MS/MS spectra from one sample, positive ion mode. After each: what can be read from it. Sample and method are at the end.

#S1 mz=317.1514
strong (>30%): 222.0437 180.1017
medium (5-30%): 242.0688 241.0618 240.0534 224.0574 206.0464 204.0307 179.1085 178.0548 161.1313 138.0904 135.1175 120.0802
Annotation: Low-mass fragments fit 135.1175 C10H15+. RT 5.5 min.

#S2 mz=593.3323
strong (>30%): 303.1697 [C17H23N2O3+] 180.1015 [C10H14NO2+]
medium (5-30%): 344.1724 343.1645 [C19H23N2O4+] 304.1736 181.1049 124.0754 [C7H10NO+]
weak (<5%): 470.2640 469.2518 468.2483 345.1786 305.1832
Annotation: [M+H]+ of C33H44N4O6; best candidate, uncertain: Urobilinogen, CCC1=C(C)C(Cc2[nH]c(Cc3[nH]c(CC4NC(=O)C(C)=C4CC)c(C)c3CCC(=O)O)c(CCC(=O)O)c2C)NC1=O. RT 5.5 min.
Ranked candidates for C33H44N4O6 [M+H]+: Urobilinogen, CCC1=C(C)C(Cc2[nH]c(Cc3[nH]c(CC4NC(=O)C(C)=C4CC)c(C)c3CCC(=O)O)c(CCC(=O)O)c2C)NC1=O 0.65 | CCC1=C(C)C(Cc2[nH]c(Cc3[nH]c(CC4NC(=O)C(CC)=C4C)c(C)c3CCC(=O)O)c(CCC(=O)O)c2C)NC1=O 0.06 | none of these 0.29

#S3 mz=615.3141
strong (>30%): 325.1532 315.1662 313.1518 202.0834
medium (5-30%): 615.3073 [C33H44N4NaO6+ precursor] 492.2456 327.1673 326.1566 314.1556 281.1613 203.0859 180.1015 [C10H14NO2+] 148.0725
weak (<5%): 146.0566
Annotation: [M+Na]+ of C33H44N4O6; best candidate, uncertain: Urobilinogen, CCC1=C(C)C(Cc2[nH]c(Cc3[nH]c(CC4NC(=O)C(C)=C4CC)c(C)c3CCC(=O)O)c(CCC(=O)O)c2C)NC1=O. RT 5.5 min.
Ranked candidates for C33H44N4O6 [M+Na]+: Urobilinogen, CCC1=C(C)C(Cc2[nH]c(Cc3[nH]c(CC4NC(=O)C(C)=C4CC)c(C)c3CCC(=O)O)c(CCC(=O)O)c2C)NC1=O 0.56 | CCC1=C(C)C(Cc2[nH]c(Cc3[nH]c(CC4NC(=O)C(CC)=C4C)c(C)c3CCC(=O)O)c(CCC(=O)O)c2C)NC1=O 0.16 | none of these 0.28

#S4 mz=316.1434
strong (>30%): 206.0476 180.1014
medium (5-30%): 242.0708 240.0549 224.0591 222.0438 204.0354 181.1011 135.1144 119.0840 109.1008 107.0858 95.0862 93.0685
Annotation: Low-mass fragments fit 109.1008 C8H13+, 107.0858 C8H11+, 95.0862 C7H11+. RT 5.5 min.

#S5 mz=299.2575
strong (>30%): 161.1322 [C12H17+] 149.1334 [C11H17+] 147.1168 [C11H15+] 135.1174 [C10H15+] 133.1015 [C10H13+] 121.0998 [C9H13+] 119.0854 [C9H11+] 109.1010 [C8H13+] 107.0856 [C8H11+] 105.0703 [C8H9+] 97.1017 [C7H13+] 95.0859 [C7H11+] 93.0691 [C7H9+] 81.0701 [C6H9+]
Annotation: A weak lead: FA 18:1;O, C18H34O3, [M+H]+. RT 5.5 min.

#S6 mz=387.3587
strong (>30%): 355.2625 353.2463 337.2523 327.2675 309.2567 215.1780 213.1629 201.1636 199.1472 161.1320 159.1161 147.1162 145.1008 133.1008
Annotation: Low-mass fragments fit 161.1320 C12H17+, 159.1161 C12H15+, 145.1008 C11H13+, 133.1008 C10H13+. RT 5.6 min.

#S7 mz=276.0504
strong (>30%): 228.0471 [C13H10NOS+ (CH4S lost)] 159.0252 [C10H7S+]
medium (5-30%): 274.2743 225.1318 197.1011 184.0924 177.0824 161.1312 119.0857 [C9H11+] 115.0528 [C9H7+] 105.0700 [C8H9+] 95.0868 93.0703 [C7H9+] 81.0699 [C6H9+]
Annotation: Ion formula probably C14H14NOS2+. RT 5.6 min.

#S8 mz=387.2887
strong (>30%): 369.2776 [C25H37O2+ (H2O lost)] 213.1631 [C16H21+] 199.1477 [C15H19+] 173.1318 [C13H17+] 161.1315 [C12H17+] 159.1163 [C12H15+] 147.1161 [C11H15+] 145.1011 [C11H13+] 135.1166 [C10H15+] 133.1006 [C10H13+] 119.0853 [C9H11+]
medium (5-30%): 337.2502 [C24H33O+ (CH6O2 lost)] 177.1269 [C12H17O+] 105.0699 [C8H9+]
Annotation: Likely COC(=O)CCC(C)C1CCC2C3C(O)C(O)C4CC(O)CCC4(C)C3CCC12C or a close isomer (C25H42O5, [M+H-2H2O]+). RT 5.6 min.
Ranked candidates: COC(=O)CCC(C)C1CCC2C3C(O)C(O)C4CC(O)CCC4(C)C3CCC12C as [M+H-2H2O]+ 0.23 | COC(=O)CCC(C)C1CCC2C3C(O)CC4(O)CC(O)CCC4(C)C3CCC12C as [M+H-2H2O]+ 0.08 | COC(=O)CCC(C)C1CCC2C3CC(=O)C4CC(O)CCC4(C)C3CCC12C as [M+H-H2O]+ 0.04 | none of these 0.65

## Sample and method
Organism or sample type: Mus musculus
Instrument: maXis
Preparation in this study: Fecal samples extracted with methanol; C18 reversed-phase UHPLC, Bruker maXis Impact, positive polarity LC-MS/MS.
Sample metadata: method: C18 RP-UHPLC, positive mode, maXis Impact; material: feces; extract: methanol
Project: SEED Mouse Fecal
Accession: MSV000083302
